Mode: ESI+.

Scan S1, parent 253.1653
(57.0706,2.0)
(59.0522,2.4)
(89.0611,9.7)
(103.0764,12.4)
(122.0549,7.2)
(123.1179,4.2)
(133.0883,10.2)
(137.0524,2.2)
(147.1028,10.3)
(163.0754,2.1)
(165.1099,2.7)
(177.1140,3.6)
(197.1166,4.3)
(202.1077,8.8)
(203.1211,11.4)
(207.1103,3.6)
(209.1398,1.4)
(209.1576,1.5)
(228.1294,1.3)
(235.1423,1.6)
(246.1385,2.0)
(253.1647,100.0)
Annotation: Best ion formula, uncertain: C11H25O6+. Retention 663 s.

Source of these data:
Organism: Aspergillus sydowii
Mass spectrometer: TripleTOF 5600
Material: culture supernatant
Strain: EXF-12860
Method: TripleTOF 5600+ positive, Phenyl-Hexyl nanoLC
Time: 4 days
Treatment: 5.13 M NaCl
Study: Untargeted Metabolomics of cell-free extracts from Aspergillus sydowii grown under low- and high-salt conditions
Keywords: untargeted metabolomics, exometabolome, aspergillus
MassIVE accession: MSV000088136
